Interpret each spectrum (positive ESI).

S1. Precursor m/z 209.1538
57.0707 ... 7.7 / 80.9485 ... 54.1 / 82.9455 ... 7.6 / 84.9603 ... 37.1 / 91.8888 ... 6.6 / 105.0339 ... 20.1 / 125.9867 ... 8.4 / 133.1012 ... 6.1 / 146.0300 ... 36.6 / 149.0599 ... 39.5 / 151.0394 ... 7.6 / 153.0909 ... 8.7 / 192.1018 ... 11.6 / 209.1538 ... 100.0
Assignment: Tentative composition C13H21O2+. This scan alone may not settle the call. Some main peaks are unassigned, so the spectrum may be mixed. Observed at 4.3 min.

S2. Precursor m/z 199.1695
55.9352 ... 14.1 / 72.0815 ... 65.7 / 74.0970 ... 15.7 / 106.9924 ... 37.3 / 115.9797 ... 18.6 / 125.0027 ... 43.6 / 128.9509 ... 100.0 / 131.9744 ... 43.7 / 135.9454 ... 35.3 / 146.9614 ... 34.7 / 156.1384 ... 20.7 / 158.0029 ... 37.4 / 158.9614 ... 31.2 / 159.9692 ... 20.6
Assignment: Ion C12H23O2+, likely [M+H]+ of C12H22O2; structure open. Some main peaks are unassigned, so the spectrum may be mixed. Observed at 3.2 min.

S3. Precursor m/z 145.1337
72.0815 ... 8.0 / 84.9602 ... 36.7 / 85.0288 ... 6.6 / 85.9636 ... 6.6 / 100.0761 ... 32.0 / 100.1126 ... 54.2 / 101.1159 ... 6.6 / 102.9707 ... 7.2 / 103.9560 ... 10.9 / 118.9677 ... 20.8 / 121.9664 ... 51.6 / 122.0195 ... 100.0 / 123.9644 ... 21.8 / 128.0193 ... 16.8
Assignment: Ion C7H17N2O+, likely [M+H]+ of C7H16N2O; structure open. Some main peaks are unassigned, so the spectrum may be mixed. Observed at 0.6 min.

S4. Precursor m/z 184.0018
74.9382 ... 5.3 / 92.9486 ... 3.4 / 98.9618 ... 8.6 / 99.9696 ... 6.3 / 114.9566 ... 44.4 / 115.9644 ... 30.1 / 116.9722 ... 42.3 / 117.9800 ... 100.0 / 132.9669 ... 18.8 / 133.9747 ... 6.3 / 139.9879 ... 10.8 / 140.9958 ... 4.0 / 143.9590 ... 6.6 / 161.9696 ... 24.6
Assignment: Likely inorganic or metal-containing ion. Observed at 8.3 min.

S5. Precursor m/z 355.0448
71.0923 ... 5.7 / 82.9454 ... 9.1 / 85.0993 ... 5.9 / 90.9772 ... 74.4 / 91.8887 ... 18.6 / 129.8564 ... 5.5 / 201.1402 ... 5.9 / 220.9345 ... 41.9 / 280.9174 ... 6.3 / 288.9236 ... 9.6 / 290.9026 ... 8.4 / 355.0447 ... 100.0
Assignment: Likely inorganic or metal-containing ion. Observed at 3.4 min.

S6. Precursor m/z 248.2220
57.0707 ... 4.3 (C4H9+) / 88.0763 ... 11.2 (C4H10NO+) / 106.0867 ... 100.0 (C4H12NO2+) / 107.0901 ... 3.8 / 124.0872 ... 7.4 / 224.9276 ... 6.1 / 226.9227 ... 3.3 / 248.2220 ... 11.0 (precursor)
Assignment: Ion C13H30NO3+, likely [M+H]+ of C13H29NO3; structure open. Class: Organonitrogen compounds. Observed at 2.3 min.

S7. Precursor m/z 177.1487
55.9352 ... 4.4 / 59.0499 ... 100.0 (C3H7O+) / 60.0533 ... 3.9 / 88.0221 ... 9.5 / 88.9690 ... 3.6 / 128.9508 ... 16.7 / 131.9744 ... 4.8 / 135.9453 ... 5.3 / 146.9614 ... 7.7 / 149.0234 ... 22.7
Assignment: Tentative composition C9H21O3+. Class: Organooxygen compounds. Observed at 3.1 min.

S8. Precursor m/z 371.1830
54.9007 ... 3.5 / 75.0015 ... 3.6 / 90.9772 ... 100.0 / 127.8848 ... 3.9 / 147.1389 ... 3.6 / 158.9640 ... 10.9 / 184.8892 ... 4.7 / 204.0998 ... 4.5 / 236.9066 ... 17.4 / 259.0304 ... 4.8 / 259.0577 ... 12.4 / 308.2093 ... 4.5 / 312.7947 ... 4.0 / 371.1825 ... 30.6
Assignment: Tentative composition C20H28NaO5+. This scan alone may not settle the call. Some main peaks are unassigned, so the spectrum may be mixed. Observed at 6.1 min.

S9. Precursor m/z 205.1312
55.0001 ... 5.0 / 80.9485 ... 13.3 / 90.9772 ... 17.1 / 100.0961 ... 5.5 / 101.1134 ... 4.9 / 104.8851 ... 5.2 / 105.8778 ... 5.4 / 110.0964 ... 6.6 (C7H12N+ (loss of C3H6NNaO)) / 116.0532 ... 11.2 / 119.0949 ... 5.1 / 128.9508 ... 7.0 / 176.9722 ... 6.9 / 178.1203 ... 65.6 (C9H17NNaO+ (loss of HCN)) / 205.1313 ... 100.0 (precursor)
Assignment: Ion formula C10H18N2NaO+; adduct and structure open. This scan alone may not settle the call. Observed at 3.2 min.

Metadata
Acquired on: Q Exactive
Study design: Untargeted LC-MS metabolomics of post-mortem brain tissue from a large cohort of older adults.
Run type: blank
Dataset: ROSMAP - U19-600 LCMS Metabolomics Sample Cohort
Keywords: brain
